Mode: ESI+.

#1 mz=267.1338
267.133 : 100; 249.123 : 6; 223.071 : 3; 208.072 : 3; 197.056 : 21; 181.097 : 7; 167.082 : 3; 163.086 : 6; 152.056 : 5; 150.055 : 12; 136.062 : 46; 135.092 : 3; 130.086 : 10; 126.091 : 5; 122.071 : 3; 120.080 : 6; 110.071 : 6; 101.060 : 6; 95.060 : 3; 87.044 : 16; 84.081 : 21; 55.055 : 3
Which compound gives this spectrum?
Ion formula probably C13H19N2O4+. A better scan would help confirm this. Retention 26 s.

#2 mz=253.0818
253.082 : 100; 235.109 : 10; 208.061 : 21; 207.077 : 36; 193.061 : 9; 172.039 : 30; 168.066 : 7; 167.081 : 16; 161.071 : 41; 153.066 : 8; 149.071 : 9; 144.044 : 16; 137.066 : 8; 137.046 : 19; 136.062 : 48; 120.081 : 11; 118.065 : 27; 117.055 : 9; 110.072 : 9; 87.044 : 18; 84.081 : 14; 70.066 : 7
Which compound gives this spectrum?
Likely formula C11H12N2O5 ([M+H]+, ion C11H13N2O5+). Retention 25 s.
Structure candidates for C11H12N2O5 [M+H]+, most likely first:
2-[(2-aminobenzoyl)amino]butanedioic acid, Nc1ccccc1C(=O)NC(CC(=O)O)C(=O)O 10%
other 90%

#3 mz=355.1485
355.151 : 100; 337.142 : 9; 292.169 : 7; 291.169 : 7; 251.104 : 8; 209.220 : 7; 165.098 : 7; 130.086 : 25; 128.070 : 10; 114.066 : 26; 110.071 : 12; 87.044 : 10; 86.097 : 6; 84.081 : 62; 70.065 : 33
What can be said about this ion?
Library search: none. Formula candidates: C10H24N6O6P+ (79% of fragment height). Low-mass fragments fit 130.086 C6H12NO2+, 114.066 C4H8N3O+, 110.071 C5H8N3+, 84.081 C5H10N+, 70.065 C4H8N+. Commonly read as 110.071 (histidine immonium), 84.081 (lysine or pipecolate immonium), 70.065 (proline immonium), though other structures fit. Retention 28 s.

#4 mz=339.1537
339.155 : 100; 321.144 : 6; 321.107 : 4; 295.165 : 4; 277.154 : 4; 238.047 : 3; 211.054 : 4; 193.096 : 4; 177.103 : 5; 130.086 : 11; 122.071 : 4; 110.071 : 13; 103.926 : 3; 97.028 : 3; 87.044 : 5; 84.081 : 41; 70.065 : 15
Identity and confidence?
Likely formula C16H22N2O6 ([M+H]+, ion C16H23N2O6+). A better scan would help confirm this. Retention 27 s.

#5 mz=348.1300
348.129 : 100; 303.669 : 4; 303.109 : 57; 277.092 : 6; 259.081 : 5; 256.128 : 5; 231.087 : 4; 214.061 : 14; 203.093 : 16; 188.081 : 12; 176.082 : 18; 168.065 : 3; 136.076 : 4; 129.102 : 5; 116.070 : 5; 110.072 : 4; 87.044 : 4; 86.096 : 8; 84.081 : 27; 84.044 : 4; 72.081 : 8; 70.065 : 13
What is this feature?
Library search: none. Formula candidates: C15H18N5O5+ (89% of fragment height). Neutral losses: CH3NO to 303.109. Low-mass fragments fit 116.070 C5H10NO2+, 86.096 C5H12N+, 84.081 C5H10N+, 72.081 C4H10N+, 70.065 C4H8N+. Commonly read as 84.081 (lysine or pipecolate immonium), 70.065 (proline immonium), though other structures fit. Retention 27 s.

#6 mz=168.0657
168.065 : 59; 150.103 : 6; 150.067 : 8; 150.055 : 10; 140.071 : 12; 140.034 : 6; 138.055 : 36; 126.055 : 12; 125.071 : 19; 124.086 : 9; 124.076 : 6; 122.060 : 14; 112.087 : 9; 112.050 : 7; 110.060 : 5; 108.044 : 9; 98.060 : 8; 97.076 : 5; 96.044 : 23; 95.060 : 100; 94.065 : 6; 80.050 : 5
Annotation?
Ion formula probably C8H10NO3+. Retention 26 s.

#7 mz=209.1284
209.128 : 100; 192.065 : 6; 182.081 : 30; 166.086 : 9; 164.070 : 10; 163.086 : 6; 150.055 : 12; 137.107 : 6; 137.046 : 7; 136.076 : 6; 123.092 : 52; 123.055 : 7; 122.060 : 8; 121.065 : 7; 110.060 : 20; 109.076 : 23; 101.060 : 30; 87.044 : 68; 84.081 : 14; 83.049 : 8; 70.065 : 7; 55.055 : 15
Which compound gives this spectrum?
Ion formula probably C11H17N2O2+. Retention 26 s.

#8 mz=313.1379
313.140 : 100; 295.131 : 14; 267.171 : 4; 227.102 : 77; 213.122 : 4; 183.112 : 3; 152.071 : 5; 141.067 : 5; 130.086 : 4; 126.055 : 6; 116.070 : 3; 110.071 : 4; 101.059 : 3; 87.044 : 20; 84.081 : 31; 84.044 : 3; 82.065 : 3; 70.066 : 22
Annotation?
Ion formula probably C14H21N2O6+. Retention 26 s.

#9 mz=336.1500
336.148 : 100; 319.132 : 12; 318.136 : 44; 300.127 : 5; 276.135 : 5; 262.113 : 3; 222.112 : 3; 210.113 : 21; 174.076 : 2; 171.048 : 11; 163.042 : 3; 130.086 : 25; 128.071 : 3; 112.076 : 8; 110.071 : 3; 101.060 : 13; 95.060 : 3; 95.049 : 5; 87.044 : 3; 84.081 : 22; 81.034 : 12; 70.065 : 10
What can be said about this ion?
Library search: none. No confident formula. Low-mass fragments fit 130.086 C6H12NO2+, 101.060 C5H9O2+, 84.081 C5H10N+, 81.034 C5H5O+, 70.065 C4H8N+. Commonly read as 84.081 (lysine or pipecolate immonium), 70.065 (proline immonium), though other structures fit. Retention 25 s.

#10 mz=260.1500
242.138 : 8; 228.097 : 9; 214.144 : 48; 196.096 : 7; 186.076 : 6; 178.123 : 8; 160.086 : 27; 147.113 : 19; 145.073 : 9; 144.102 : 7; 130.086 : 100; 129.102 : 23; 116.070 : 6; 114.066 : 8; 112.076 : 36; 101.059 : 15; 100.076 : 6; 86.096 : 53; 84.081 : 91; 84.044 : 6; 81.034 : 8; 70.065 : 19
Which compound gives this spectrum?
Ion formula probably C12H22NO5+. Retention 27 s.

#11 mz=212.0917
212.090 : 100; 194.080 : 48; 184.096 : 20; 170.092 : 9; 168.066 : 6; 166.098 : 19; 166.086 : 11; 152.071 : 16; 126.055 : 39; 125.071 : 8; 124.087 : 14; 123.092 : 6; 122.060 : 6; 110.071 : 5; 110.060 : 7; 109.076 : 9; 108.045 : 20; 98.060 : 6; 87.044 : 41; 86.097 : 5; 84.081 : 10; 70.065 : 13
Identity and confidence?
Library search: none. Formula candidates: C10H14NO4+ (65% of fragment height). Top candidate: [M+H]+ of C10H13NO4. Neutral losses: H2O to 194.080, CO to 184.096, CH2O2 to 166.086, C2H4O2 to 152.071. Low-mass fragments fit 152.071 C8H10NO2+, 126.055 C6H8NO2+, 108.045 C6H6NO+, 87.044 C4H7O2+. Retention 24 s.

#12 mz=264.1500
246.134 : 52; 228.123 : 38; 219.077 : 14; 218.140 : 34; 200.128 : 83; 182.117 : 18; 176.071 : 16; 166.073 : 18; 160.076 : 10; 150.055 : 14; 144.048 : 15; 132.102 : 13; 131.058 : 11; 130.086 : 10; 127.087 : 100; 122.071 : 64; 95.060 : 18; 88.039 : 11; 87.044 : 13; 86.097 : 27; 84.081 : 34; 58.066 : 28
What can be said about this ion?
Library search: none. No confident formula. Low-mass fragments fit 127.087 C6H11N2O+, 86.097 C5H12N+, 84.081 C5H10N+, 58.066 C3H8N+. Commonly read as 86.097 (leucine or isoleucine immonium), 84.081 (lysine or pipecolate immonium), though other structures fit. Retention 23 s.

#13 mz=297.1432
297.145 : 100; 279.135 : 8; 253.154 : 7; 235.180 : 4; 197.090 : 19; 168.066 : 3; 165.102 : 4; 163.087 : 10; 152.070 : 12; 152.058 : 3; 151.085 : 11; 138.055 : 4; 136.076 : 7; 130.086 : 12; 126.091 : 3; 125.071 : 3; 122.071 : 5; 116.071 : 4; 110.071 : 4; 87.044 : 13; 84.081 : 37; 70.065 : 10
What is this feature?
Ion formula probably C14H21N2O5+. A better scan would help confirm this. Retention 26 s.

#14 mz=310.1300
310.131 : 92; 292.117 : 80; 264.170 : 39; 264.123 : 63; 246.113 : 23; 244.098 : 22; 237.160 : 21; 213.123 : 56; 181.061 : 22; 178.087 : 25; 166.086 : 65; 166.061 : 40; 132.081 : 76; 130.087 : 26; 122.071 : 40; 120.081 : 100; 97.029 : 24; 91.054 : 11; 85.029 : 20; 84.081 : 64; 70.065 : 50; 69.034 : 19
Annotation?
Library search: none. No confident formula. Neutral losses: CH2O2 + H2O to 246.113. Low-mass fragments fit 132.081 C9H10N+, 122.071 C6H8N3+, 120.081 C8H10N+, 84.081 C5H10N+, 70.065 C4H8N+. Commonly read as 120.081 (phenylalanine immonium), 84.081 (lysine or pipecolate immonium), 70.065 (proline immonium), though other structures fit. Retention 29 s.

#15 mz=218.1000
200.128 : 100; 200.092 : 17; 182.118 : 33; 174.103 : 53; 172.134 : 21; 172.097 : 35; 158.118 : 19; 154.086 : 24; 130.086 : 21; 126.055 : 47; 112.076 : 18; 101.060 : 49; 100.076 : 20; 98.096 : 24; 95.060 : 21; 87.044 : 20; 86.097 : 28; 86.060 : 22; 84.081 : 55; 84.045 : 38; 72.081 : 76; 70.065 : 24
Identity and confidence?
Likely formula C9H15NO5 ([M+H]+, ion C9H16NO5+). Retention 27 s.

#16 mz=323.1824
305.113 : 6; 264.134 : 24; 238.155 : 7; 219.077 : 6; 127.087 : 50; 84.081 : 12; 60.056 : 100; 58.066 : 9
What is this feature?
Ion formula probably C14H23N6O3+. Retention 23 s.

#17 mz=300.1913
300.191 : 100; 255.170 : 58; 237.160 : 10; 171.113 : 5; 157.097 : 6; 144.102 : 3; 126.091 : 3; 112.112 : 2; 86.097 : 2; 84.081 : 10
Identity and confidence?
Ion formula probably C14H26N3O4+. A better scan would help confirm this. Retention 23 s.

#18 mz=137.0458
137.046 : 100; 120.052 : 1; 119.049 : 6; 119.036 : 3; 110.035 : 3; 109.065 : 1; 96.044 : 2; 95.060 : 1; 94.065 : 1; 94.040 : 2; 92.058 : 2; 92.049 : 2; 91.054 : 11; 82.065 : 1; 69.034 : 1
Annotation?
Composition C5H5N4O+; not identified further. Retention 24 s.

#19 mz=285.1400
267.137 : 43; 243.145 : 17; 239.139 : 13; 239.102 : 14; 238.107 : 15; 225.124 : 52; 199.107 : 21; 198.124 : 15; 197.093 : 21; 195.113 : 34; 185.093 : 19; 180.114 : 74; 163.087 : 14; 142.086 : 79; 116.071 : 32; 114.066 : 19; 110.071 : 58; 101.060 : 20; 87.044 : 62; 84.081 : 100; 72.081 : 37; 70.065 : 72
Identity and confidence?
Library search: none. No confident formula. Low-mass fragments fit 116.071 C5H10NO2+, 114.066 C4H8N3O+, 84.081 C5H10N+, 72.081 C4H10N+, 70.065 C4H8N+. Commonly read as 84.081 (lysine or pipecolate immonium), 70.065 (proline immonium), though other structures fit. Retention 25 s.

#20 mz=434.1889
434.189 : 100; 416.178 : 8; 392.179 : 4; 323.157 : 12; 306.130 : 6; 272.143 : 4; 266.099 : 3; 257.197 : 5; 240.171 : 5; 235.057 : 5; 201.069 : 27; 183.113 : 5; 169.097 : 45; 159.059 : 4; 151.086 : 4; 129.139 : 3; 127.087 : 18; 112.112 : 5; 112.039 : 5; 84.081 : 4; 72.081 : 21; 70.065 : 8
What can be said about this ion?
Likely formula C17H31N5O4S2 ([M+H]+, ion C17H32N5O4S2+). Class: Carboxylic acids and derivatives. Retention 24 s.

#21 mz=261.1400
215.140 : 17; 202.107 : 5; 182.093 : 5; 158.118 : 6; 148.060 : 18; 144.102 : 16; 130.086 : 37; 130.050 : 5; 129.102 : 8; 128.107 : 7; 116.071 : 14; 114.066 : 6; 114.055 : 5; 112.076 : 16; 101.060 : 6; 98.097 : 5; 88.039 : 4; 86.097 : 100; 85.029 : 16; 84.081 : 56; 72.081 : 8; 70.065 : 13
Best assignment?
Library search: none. No confident formula. Low-mass fragments fit 144.102 C7H14NO2+, 116.071 C5H10NO2+, 112.076 C6H10NO+, 86.097 C5H12N+, 84.081 C5H10N+. Commonly read as 86.097 (leucine or isoleucine immonium), 84.081 (lysine or pipecolate immonium), though other structures fit. Retention 27 s.

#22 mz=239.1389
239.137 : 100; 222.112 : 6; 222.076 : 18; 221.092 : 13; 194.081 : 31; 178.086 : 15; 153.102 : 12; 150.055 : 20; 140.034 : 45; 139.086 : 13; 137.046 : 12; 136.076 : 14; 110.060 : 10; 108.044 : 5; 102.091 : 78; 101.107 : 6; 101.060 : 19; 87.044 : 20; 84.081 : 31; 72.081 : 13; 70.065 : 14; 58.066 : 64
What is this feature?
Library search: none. Formula candidates: C12H19N2O3+ (87% of fragment height). Top candidate: [M+H]+ of C12H18N2O3. Neutral losses: C2H7N to 194.081. Low-mass fragments fit 140.034 C6H6NO3+, 102.091 C5H12NO+, 87.044 C4H7O2+, 84.081 C5H10N+, 58.066 C3H8N+. Commonly read as 84.081 (lysine or pipecolate immonium), though other structures fit. Retention 29 s.

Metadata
Source: Mus musculus
Instrument: Q Exactive
Method: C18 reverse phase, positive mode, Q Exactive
Material: feces
Treatment: vehicle (borate-buffered saline)
Social defeat: SD
Time: day 48
Strain: C57BL/6N
Latitude and longitude as deposited: 40.10 N, 107.25 W
Setting: normal light:dark cycle
Dataset: ONR Primary - Stool
Keywords: GNPS, stool, sleep, metabolomics
